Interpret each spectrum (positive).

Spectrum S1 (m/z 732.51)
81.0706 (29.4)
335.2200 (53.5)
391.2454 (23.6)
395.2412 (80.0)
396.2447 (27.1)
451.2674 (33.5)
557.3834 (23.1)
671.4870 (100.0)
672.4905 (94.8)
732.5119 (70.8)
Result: By mass alone: 81.0706 C6H9+. Retention 8.3 min.

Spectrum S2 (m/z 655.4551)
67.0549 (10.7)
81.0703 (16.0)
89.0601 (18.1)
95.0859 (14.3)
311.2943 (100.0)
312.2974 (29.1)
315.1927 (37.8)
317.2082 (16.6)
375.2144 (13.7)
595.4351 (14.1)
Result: By mass alone: 95.0859 C7H11+, 89.0601 C4H9O2+, 81.0703 C6H9+, 67.0549 C5H7+. Often a marker: 89.0601 (polyethylene glycol unit); isomers are possible. Retention 8.3 min.

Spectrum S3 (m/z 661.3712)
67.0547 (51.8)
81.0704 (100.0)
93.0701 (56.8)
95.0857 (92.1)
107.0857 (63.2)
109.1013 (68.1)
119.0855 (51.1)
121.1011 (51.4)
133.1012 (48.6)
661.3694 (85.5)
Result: By mass alone: 119.0855 C9H11+, 109.1013 C8H13+, 107.0857 C8H11+, 95.0857 C7H11+, 93.0701 C7H9+, 81.0704 C6H9+, 67.0547 C5H7+. Retention 8.3 min.

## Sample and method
Source: Euphorbiaceae
Acquired on: Q-Exactive Plus
Preparation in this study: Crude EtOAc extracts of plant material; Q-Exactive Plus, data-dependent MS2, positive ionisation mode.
Material: plant crude extract
Extract: ethyl acetate
Setting: New Caledonia
Method: Q-Exactive Plus, ddMS2, positive mode
Project: New Caledonian Euphorbiaceae part1
